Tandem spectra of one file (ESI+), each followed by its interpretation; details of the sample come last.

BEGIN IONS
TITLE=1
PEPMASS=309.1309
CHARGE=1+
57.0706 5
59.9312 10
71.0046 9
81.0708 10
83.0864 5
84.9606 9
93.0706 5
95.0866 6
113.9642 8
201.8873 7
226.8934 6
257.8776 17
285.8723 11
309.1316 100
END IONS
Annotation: Ion formula probably C11H21N2O8+. The call may need more than this one scan. Observed at 6.8 min.

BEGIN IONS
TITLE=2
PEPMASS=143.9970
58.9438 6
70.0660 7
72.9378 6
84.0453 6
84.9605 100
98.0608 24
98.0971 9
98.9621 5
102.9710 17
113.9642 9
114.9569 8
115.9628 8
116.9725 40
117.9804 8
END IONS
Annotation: Reads as inorganic or metal-containing ion. A better scan would help confirm this. (p = 0.78). Observed at 6.8 min.

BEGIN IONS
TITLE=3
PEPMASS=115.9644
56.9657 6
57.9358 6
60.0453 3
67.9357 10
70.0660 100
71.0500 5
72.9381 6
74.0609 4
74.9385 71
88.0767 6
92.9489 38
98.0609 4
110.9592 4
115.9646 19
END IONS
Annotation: Probably not a sample metabolite as such: nickel adduct ion, NiC2H4NO+. A better scan would help confirm this. (p = 0.81). Observed at 6.8 min.

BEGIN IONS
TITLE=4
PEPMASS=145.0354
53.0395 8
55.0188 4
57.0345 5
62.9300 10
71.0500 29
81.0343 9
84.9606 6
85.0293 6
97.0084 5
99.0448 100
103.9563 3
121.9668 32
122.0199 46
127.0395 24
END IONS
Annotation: Formula: undetermined. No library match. Observed at 6.9 min.

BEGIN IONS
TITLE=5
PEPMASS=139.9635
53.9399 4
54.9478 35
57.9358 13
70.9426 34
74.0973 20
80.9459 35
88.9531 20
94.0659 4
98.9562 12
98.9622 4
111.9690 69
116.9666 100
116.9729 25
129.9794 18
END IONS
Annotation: Reads as inorganic or metal-containing ion. (p = 0.80). Observed at 6.8 min.

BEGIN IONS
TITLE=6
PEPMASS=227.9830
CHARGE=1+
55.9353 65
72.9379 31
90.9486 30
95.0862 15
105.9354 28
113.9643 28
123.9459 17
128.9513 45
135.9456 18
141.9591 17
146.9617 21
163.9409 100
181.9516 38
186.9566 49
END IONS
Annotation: Reads as inorganic or metal-containing ion. (p = 0.80). Observed at 6.8 min.

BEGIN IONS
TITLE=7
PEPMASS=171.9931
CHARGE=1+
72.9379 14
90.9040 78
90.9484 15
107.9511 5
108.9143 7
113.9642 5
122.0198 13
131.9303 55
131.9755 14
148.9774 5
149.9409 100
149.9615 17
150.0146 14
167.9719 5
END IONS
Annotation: Reads as inorganic or metal-containing ion. (p = 0.80). Observed at 6.8 min.

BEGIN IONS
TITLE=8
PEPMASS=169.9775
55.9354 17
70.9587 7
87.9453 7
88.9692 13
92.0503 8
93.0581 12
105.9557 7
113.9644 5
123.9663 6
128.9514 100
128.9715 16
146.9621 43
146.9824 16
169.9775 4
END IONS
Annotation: Reads as inorganic or metal-containing ion. (p = 0.80). Observed at 6.8 min.

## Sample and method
Species: Mus musculus
MS platform: Q Exactive Plus
Treatment: influenza A virus infection
Health: influenza
Latitude and longitude as deposited: 35.19 N, 97.44 W
Material: lung tissue
Method: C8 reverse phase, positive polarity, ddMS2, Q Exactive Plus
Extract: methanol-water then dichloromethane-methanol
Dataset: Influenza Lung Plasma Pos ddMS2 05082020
